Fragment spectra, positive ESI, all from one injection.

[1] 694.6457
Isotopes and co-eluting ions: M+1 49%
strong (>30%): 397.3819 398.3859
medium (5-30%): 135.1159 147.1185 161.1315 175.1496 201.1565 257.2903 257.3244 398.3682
[M+NH4]+ of C47H80O2; probably SE 29:1/18:2, CCCCCC=CCC=CCCCCCCCC(=O)OC1CCC2(C)C(=CCC3C2CCC2(C)C(C(C)CCC(CC)C(C)C)CCC32)C1 or a near isomer. Retention 584 s. Energy setting: 20.
Peak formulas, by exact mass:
  147.1185: C11H15+
  175.1496: C13H19+
  397.3819: C29H49+
Chance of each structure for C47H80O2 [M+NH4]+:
  SE 29:1/18:2, CCCCCC=CCC=CCCCCCCCC(=O)OC1CCC2(C)C(=CCC3C2CCC2(C)C(C(C)CCC(CC)C(C)C)CCC32)C1, p=0.30
  CCCCCCC=CC=CCCCCCCCC(=O)OC1CCC2(C)C(=CCC3C2CCC2(C)C(C(C)CCC(CC)C(C)C)CCC32)C1, p=0.14
  CCCCCCCCCC=CCCCCCCCC(=O)OC1CCC2(C)C(=CCC3C2CCC2(C)C(C(C)C=CC(C)C(C)C)CCC32)C1, p=0.07
  CC=C(CCC(C)C1CCC2C3CC=C4CC(OC(=O)CCCCCCCC=CCCCCCCCC)CCC4(C)C3CCC12C)C(C)C, p=0.07
  none of these, p=0.42

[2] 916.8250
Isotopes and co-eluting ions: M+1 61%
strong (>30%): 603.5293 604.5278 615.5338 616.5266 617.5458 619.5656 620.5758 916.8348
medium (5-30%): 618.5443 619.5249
Best ion formula, uncertain: C58H110NO6+. Likely class: Glycerolipids. Retention 573 s. Energy setting: 20.
Peak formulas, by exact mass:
  604.5278: C38H70NO4+
  615.5338: C40H71O4+
  618.5443: C39H72NO4+
  619.5656: C40H75O4+
  916.8348: precursor

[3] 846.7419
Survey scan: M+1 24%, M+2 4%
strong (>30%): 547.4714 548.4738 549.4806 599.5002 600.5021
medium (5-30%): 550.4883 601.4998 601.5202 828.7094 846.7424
Best ion formula, uncertain: C53H98NO6+. The selected precursor is its M+2 isotope peak. Retention 484 s. Energy setting: 20.

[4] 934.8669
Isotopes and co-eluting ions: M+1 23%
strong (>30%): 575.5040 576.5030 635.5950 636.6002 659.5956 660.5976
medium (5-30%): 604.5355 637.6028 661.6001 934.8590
The ion is C59H114NO6+. The selected precursor is its M+2 isotope peak. Retention 617 s. Energy setting: 20.

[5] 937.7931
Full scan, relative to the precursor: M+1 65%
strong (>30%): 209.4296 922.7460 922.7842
The ion is C59H105N2O6+. This ion alone may not settle the call. Some main peaks are unassigned, so the spectrum may be mixed. Retention 492 s. Energy setting: 20.

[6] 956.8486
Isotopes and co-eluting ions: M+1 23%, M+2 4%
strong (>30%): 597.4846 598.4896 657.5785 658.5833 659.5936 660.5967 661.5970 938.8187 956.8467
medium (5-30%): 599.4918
Best ion formula, uncertain: C61H112NO6+. The selected precursor is its M+2 isotope peak. Retention 579 s. Energy setting: 20.

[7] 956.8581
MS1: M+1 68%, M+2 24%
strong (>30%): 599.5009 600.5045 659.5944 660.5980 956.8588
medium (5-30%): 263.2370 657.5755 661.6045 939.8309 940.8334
The ion is C61H114NO6+. Retention 598 s. Energy setting: 20.
Peak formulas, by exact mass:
  263.2370: C18H31O+
  599.5009: C39H67O4+
  660.5980: C42H78NO4+
  940.8334: C60H110NO6+ (CH4 lost)
  956.8588: precursor

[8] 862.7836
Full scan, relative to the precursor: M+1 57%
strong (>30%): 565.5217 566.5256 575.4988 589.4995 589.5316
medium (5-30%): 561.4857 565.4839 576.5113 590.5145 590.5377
The ion is C54H104NO6+. A better scan would help confirm this. Retention 545 s. Energy setting: 20.
Peak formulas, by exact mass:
  561.4857: C36H65O4+
  565.4839: C35H65O5+
  565.5217: C36H69O4+
  590.5145: C37H68NO4+
  590.5377: C34H72NO6+

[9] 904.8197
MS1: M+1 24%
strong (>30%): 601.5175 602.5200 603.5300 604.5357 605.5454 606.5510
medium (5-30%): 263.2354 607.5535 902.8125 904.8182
The ion is C57H108NO6+. The selected precursor is its M+2 isotope peak. Retention 560 s. Energy setting: 20.

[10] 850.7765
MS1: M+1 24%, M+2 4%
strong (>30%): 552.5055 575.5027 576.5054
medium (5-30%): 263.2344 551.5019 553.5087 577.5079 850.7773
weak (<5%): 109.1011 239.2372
The ion is C53H102NO6+. Likely class: Glycerolipids. The selected precursor is its M+2 isotope peak. Retention 527 s. Energy setting: 20.

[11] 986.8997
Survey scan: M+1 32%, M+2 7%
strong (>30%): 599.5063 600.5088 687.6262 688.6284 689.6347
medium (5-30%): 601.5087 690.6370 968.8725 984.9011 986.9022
The ion is C63H118NO6+. The selected precursor is its M+2 isotope peak. Retention 629 s. Energy setting: 20.

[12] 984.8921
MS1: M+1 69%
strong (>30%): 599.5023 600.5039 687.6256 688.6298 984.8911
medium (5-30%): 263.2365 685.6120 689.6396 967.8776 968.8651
The ion is C63H118NO6+. Likely class: Glycerolipids. Retention 629 s. Energy setting: 20.
Peak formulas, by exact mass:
  263.2365: C18H31O+
  599.5023: C39H67O4+
  685.6120: C45H81O4+
  688.6298: C44H82NO4+
  967.8776: C63H115O6+ (NH3 lost)
  968.8651: C62H114NO6+ (CH4 lost)
  984.8911: precursor

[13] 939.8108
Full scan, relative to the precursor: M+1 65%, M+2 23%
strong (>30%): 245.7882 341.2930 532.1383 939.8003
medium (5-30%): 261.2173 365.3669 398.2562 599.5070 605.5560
The ion is C59H107N2O6+. This ion alone may not settle the call. Retention 519 s. Energy setting: 20.
Peak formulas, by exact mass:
  261.2173: C13H29N2O3+
  398.2562: C21H36NO6+
  605.5560: C39H73O4+

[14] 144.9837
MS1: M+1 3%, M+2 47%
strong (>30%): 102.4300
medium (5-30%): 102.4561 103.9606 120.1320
Best ion formula, uncertain: C5H2N2NaS+. A better scan would help confirm this. Some main peaks are unassigned, so the spectrum may be mixed. Retention 790 s. Energy setting: 20.

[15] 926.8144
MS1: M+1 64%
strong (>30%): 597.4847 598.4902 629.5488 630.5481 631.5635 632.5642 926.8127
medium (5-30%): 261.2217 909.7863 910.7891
The ion is C59H108NO6+. Retention 548 s. Energy setting: 20.
Peak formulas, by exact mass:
  261.2217: C18H29O+
  629.5488: C41H73O4+
  630.5481: C40H72NO4+
  631.5635: C41H75O4+
  910.7891: C58H104NO6+ (CH4 lost)
  926.8127: precursor

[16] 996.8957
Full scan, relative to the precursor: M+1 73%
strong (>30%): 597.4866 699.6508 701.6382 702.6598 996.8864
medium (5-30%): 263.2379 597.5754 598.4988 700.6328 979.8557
No formula scored well. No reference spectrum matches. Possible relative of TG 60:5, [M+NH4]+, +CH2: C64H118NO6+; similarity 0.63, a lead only. Retention 625 s. Energy setting: 20.

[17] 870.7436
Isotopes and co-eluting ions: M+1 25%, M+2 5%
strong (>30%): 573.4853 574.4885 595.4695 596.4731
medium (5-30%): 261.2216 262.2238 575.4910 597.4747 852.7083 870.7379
The ion is C55H98NO6+. Likely class: Glycerolipids. The selected precursor is its M+2 isotope peak. Retention 474 s. Energy setting: 20.

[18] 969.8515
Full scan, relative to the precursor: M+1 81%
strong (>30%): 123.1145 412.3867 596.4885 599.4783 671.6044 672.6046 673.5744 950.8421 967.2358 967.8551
Best ion formula, uncertain: C61H113N2O6+. This ion alone may not settle the call. Retention 572 s. Energy setting: 20.
Peak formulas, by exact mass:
  596.4885: C35H66NO6+
  599.4783: C37H63N2O4+
  671.6044: C44H79O4+
  673.5744: C43H77O5+

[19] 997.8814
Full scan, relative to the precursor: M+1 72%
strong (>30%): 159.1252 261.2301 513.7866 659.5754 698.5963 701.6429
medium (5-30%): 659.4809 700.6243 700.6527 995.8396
Best ion formula, uncertain: C63H117N2O6+. This ion alone may not settle the call. Retention 602 s. Energy setting: 20.
Peak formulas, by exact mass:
  659.5754: C41H75N2O4+
  700.6243: C45H82NO4+
  700.6527: C42H86NO6+

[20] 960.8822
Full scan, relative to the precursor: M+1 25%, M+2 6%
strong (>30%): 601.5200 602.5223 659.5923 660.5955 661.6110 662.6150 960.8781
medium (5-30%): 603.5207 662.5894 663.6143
The ion is C61H116NO6+. The selected precursor is its M+2 isotope peak. Retention 620 s. Energy setting: 20.

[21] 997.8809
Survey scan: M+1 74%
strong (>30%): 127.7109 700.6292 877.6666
Best ion formula, uncertain: C63H117N2O6+. This ion alone may not settle the call. Retention 598 s. Energy setting: 20.

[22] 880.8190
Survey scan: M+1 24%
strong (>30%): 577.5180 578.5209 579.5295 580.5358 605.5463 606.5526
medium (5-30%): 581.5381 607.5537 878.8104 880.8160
The ion is C55H108NO6+. The selected precursor is its M+2 isotope peak. Retention 580 s. Energy setting: 20.

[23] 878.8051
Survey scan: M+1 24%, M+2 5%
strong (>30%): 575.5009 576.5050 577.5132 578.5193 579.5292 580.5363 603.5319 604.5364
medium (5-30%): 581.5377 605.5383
Best ion formula, uncertain: C55H106NO6+. Likely class: Glycerolipids. The selected precursor is its M+2 isotope peak. Retention 555 s. Energy setting: 20.

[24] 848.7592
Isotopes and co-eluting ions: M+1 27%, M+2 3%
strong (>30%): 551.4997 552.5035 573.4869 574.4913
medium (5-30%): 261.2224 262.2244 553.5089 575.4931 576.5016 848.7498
The ion is C53H100NO6+. The selected precursor is its M+2 isotope peak. Retention 506 s. Energy setting: 20.

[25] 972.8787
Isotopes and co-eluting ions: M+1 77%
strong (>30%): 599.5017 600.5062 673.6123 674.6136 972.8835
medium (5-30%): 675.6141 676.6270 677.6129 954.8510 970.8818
Best ion formula, uncertain: C62H116NO6+. The selected precursor is its M+2 isotope peak. Retention 615 s. Energy setting: 20.

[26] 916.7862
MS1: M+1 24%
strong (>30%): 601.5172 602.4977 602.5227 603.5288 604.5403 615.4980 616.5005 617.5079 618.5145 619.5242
Best ion formula, uncertain: C57H106NO7+. Likely class: Glycerolipids. A better scan would help confirm this. Retention 452 s. Energy setting: 20.
Peak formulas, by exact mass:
  601.5172: C39H69O4+
  602.4977: C34H68NO7+
  615.4980: C39H67O5+
  616.5005: C38H66NO5+
  618.5145: C38H68NO5+

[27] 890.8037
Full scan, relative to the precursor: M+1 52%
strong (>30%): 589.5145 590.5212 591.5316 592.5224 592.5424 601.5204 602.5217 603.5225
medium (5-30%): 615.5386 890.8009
Best ion formula, uncertain: C56H106NO6+. The selected precursor is its M+2 isotope peak. Retention 547 s. Energy setting: 20.

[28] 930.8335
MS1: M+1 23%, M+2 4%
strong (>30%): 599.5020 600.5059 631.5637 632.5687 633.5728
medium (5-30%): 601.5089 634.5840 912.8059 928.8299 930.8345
The ion is C59H110NO6+. The selected precursor is its M+2 isotope peak. Retention 569 s. Energy setting: 20.

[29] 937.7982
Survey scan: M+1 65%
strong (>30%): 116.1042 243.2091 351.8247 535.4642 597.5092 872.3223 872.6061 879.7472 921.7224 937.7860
The ion is C59H105N2O6+. This ion alone may not settle the call. Retention 499 s. Energy setting: 20.

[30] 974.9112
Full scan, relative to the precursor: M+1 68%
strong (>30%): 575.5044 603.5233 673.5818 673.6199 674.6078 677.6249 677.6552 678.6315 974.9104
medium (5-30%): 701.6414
The ion is C62H120NO6+. Likely class: Glycerolipids. A better scan would help confirm this. Retention 663 s. Energy setting: 20.
Peak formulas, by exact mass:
  575.5044: C37H67O4+
  673.6199: C44H81O4+
  674.6078: C43H80NO4+
  701.6414: C46H85O4+
  974.9104: precursor

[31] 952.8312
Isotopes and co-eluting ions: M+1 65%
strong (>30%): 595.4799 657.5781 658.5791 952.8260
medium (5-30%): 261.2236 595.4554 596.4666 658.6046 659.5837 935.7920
The ion is C61H110NO6+. Retention 560 s. Energy setting: 20.

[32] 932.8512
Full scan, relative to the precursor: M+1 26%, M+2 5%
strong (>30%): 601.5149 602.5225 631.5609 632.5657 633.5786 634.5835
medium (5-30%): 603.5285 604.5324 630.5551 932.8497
Best ion formula, uncertain: C59H112NO6+. The selected precursor is its M+2 isotope peak. Retention 590 s. Energy setting: 20.

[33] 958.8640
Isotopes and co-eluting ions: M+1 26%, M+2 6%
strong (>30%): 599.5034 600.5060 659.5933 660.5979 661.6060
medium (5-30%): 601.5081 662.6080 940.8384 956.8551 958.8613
The ion is C61H114NO6+. The selected precursor is its M+2 isotope peak. Retention 599 s. Energy setting: 20.

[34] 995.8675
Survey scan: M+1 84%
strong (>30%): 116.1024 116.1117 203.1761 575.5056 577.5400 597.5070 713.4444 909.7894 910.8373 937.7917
The ion is C63H115N2O6+. This ion alone may not settle the call. Retention 578 s. Energy setting: 20.

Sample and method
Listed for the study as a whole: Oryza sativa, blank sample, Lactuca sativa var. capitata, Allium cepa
Mass spectrometer: Waters Xevo G2 Q-Tof
Run details: biomaterial provider: National BioResource Project; organism: Glycine soja; tissue: seed
Project: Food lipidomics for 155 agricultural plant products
